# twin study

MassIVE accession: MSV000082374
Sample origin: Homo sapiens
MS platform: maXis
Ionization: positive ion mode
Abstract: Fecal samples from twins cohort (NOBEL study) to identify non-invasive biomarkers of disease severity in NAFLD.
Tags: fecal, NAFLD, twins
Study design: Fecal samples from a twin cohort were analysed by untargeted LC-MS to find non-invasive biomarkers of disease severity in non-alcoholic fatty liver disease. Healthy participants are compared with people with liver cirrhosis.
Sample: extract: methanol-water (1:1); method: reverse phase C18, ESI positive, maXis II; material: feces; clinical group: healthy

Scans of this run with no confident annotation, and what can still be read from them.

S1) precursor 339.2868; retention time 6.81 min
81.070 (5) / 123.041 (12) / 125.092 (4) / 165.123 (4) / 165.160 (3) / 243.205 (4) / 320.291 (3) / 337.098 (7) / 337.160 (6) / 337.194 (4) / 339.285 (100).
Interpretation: A weak lead: MG O-16:0, C19H40O3, [M+Na]+.
Peak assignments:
  81.070 C6H9+
  125.092 C6H14NaO+
  165.123 C9H18NaO+
  339.285 C19H40NaO3+ precursor

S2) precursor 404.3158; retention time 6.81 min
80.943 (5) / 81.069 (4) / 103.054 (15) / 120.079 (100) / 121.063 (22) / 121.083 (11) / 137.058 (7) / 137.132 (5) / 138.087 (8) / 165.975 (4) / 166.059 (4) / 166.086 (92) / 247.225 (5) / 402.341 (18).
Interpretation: Ion formula C25H42NO3+; adduct and structure open. This scan alone may not settle the call.

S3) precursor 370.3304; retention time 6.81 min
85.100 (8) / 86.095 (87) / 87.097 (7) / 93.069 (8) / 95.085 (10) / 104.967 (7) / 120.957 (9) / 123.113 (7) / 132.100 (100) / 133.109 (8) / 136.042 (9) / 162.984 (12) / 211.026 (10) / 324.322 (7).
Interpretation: Ion formula C22H44NO3+; adduct and structure open. This scan alone may not settle the call. Much of the strong signal is not assigned to this ion.

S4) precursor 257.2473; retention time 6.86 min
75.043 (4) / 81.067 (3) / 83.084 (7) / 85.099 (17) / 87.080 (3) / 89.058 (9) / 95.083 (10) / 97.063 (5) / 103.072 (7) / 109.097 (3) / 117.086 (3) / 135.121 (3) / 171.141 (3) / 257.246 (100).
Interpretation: Ion formula C16H33O2+; adduct and structure open.

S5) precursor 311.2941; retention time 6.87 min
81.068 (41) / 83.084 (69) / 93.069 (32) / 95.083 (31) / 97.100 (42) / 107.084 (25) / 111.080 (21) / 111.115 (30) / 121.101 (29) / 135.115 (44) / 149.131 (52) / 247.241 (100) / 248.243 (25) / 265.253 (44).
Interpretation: Ion formula C20H39O2+; adduct and structure open.
Peak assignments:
  83.084 C6H11+
  93.069 C7H9+
  97.100 C7H13+
  107.084 C8H11+
  111.080 C7H11O+
  111.115 C8H15+
  121.101 C9H13+
  135.115 C10H15+
  149.131 C11H17+
  247.241 C18H31+ (C2H8O2 lost)
  265.253 C18H33O+ (C2H6O lost)

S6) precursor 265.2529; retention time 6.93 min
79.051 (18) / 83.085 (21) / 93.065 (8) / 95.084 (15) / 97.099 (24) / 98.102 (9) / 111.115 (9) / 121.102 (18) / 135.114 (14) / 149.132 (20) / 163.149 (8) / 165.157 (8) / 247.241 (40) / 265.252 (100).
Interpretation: Ion C18H33O+, likely [M+H-H2O]+ of C18H34O2; structure open. This scan alone may not settle the call.
Peak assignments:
  83.085 C6H11+
  95.084 C7H11+
  111.115 C8H15+
  149.132 C11H17+
  247.241 C18H31+ (H2O lost)
  265.252 C18H33O+ precursor

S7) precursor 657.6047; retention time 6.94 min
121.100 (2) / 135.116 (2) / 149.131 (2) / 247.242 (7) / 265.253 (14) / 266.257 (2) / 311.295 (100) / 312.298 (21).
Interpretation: Ion formula C40H81O6+; adduct and structure open.

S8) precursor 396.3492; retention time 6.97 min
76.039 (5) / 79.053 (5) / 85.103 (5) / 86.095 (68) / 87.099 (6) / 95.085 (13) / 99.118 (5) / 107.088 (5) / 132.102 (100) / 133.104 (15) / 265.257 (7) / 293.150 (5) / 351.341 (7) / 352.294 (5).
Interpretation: Likely the lipid FA 18:1 amide of leucine (C24H45NO3, [M+H]+).
Peak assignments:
  76.039 C2H6NO2+
  79.053 C6H7+
  86.095 C5H12N+
  95.085 C7H11+
  132.102 C6H14NO2+

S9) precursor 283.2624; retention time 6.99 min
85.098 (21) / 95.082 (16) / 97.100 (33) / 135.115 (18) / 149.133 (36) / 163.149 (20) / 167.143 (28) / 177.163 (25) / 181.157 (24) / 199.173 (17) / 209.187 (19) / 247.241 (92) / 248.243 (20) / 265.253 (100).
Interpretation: Ion C18H35O2+, likely [M+H]+ of C18H34O2; structure open.
Peak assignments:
  97.100 C7H13+
  135.115 C10H15+
  149.133 C11H17+
  167.143 C11H19O+
  181.157 C12H21O+
  209.187 C14H25O+ (C4H10O lost)
  247.241 C18H31+ (2 H2O lost)
  265.253 C18H33O+ (H2O lost)

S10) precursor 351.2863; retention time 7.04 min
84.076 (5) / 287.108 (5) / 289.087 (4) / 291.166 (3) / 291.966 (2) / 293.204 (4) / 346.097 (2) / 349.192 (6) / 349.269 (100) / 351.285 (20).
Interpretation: Ion formula C20H40NaO3+; adduct and structure open. This ion alone may not settle the call.

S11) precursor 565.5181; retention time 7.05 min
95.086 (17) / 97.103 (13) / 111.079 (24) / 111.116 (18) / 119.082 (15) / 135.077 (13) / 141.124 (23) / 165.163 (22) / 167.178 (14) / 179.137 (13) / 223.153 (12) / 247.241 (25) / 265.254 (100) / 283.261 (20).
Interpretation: Best ion formula, uncertain: C36H69O4+.

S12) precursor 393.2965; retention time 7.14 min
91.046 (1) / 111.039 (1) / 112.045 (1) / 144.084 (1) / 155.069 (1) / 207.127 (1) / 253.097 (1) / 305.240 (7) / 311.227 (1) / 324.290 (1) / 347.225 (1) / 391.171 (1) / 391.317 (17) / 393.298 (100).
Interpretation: Best ion formula, uncertain: C22H42NaO4+. This ion alone may not settle the call.

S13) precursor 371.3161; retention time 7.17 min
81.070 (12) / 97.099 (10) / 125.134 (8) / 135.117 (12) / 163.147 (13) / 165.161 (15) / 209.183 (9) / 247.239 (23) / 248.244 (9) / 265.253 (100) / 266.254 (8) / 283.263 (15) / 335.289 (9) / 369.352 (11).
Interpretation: Best ion formula, uncertain: C22H43O4+.
Peak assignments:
  81.070 C6H9+
  163.147 C12H19+
  265.253 C18H33O+
  283.263 C18H35O2+ (C4H8O2 lost)

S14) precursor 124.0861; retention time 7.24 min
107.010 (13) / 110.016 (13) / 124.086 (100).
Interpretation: Best ion formula, uncertain: C6H10N3+. This scan alone may not settle the call.

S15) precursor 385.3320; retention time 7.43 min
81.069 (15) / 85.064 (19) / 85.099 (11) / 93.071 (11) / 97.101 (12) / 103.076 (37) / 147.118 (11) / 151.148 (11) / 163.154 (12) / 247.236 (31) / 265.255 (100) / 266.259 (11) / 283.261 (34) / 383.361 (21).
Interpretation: Best ion formula, uncertain: C23H45O4+.

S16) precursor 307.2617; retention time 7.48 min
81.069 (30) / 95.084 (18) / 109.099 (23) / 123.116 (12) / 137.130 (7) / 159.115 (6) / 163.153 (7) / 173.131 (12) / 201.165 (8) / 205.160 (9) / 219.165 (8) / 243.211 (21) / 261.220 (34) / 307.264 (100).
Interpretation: Losses from the precursor: C2H6O to 261.220. By mass alone: 123.116 C9H15+, 95.084 C7H11+, 81.069 C6H9+. No formula scored well. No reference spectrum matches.

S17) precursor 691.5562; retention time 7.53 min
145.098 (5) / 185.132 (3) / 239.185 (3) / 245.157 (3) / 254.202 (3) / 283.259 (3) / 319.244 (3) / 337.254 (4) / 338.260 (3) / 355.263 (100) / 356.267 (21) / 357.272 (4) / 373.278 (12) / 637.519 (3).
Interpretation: Ion C42H75O7+, likely [M+H]+ of C42H74O7; structure open.
Structure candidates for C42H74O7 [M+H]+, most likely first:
  CCCCCCC(O)CCCCCCCCCCC(=O)OC1CCC2(C)C(C1)CC(O)C1C2CC(O)C2(C)C(C(C)CCC(=O)O)CCC12 (in silico) 0.17
  CCCCCCC(CCCCCCCCCCC(=O)O)OC(=O)CCC(C)C1CCC2C3C(O)CC4CC(O)CCC4(C)C3CC(O)C12C (in silico) 0.04
  something else 0.79
Peak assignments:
  355.263 C24H35O2+

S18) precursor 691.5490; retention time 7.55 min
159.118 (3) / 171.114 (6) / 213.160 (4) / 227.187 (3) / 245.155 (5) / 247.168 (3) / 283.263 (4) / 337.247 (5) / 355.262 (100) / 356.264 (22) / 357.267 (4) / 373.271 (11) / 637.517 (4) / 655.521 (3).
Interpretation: Ion C42H75O7+, likely [M+H]+ of C42H74O7; structure open.
Structure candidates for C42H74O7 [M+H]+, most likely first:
  CCCCCCC(O)CCCCCCCCCCC(=O)OC1CCC2(C)C(C1)CC(O)C1C2CC(O)C2(C)C(C(C)CCC(=O)O)CCC12 (in silico) 0.17
  CCCCCCC(CCCCCCCCCCC(=O)O)OC(=O)CCC(C)C1CCC2C3C(O)CC4CC(O)CCC4(C)C3CC(O)C12C (in silico) 0.04
  something else 0.79
Peak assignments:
  283.263 C18H35O2+
  355.262 C24H35O2+
  373.271 C24H37O3+

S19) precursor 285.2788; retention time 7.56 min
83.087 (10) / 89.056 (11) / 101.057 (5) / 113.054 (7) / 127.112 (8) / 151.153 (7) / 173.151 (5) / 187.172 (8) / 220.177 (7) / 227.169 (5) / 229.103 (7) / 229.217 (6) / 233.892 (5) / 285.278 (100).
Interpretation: Ion C18H37O2+, likely [M+H]+ of C18H36O2; structure open.

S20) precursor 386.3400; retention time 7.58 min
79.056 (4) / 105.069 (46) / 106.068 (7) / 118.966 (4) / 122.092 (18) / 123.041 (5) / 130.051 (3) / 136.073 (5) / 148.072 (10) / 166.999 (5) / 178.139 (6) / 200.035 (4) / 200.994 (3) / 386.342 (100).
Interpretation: Ion formula C26H44NO+; adduct and structure open.

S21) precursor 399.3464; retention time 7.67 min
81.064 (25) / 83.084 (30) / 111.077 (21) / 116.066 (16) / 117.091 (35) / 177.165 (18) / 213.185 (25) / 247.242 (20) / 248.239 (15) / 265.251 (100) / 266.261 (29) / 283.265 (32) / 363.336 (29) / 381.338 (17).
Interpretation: Ion formula C24H47O4+; adduct and structure open. Much of the strong signal is not assigned to this ion.

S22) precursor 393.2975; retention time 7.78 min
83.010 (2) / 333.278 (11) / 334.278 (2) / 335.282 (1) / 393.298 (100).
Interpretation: Ion C22H42NaO4+, likely [M+Na]+ of C22H42O4; structure open. This scan alone may not settle the call.
Structure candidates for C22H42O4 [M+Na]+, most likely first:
  Dioctyl adipate, CCCCCCCCOC(=O)CCCCC(=O)OCCCCCCCC 0.16
  something else 0.84
Peak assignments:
  83.010 C2H4NaO2+
  333.278 C22H37O2+ (H5NaO2 lost)
  393.298 C22H42NaO4+ precursor

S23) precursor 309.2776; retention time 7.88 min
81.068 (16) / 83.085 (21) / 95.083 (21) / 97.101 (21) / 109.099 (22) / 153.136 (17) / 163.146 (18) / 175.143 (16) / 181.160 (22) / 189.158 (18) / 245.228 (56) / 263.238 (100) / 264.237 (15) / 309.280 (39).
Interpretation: Ion formula C20H37O2+; adduct and structure open.

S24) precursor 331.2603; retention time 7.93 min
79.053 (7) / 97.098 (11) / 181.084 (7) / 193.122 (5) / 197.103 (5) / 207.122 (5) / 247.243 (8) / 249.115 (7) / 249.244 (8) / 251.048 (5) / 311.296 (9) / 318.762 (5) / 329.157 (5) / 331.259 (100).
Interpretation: Ion formula C20H36NaO2+; adduct and structure open. This ion alone may not settle the call.

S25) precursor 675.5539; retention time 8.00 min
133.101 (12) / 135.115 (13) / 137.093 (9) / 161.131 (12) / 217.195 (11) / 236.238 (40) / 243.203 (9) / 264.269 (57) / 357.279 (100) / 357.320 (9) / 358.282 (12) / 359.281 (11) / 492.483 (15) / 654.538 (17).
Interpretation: Best ion formula, uncertain: C42H75O6+. This scan alone may not settle the call. Much of the strong signal is not assigned to this ion.

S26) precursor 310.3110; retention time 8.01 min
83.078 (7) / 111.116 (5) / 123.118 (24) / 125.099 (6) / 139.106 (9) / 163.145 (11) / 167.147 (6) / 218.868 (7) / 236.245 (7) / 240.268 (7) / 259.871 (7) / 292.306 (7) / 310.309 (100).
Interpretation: Best ion formula, uncertain: C20H40NO+. This scan alone may not settle the call.

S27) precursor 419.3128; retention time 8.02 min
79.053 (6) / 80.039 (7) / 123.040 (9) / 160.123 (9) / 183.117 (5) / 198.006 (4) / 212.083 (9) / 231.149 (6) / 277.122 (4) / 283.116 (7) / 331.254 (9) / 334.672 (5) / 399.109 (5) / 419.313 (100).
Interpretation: Best ion formula, uncertain: C24H44NaO4+. This scan alone may not settle the call.

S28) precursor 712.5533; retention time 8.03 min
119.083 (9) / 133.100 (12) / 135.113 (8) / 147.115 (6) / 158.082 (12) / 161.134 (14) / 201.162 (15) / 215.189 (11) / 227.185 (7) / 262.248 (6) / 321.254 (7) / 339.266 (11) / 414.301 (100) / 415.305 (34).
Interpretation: Ion formula C44H74NO6+; adduct and structure open. This scan alone may not settle the call.

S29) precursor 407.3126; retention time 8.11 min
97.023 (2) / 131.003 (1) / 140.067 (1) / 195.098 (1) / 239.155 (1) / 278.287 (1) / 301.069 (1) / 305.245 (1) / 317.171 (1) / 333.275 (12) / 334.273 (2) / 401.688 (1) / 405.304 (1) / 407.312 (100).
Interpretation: A weak lead: MG 20:1, C23H44O4, [M+Na]+. This ion alone may not settle the call.
Peak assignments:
  195.098 C9H16NaO3+
  407.312 C23H44NaO4+ precursor
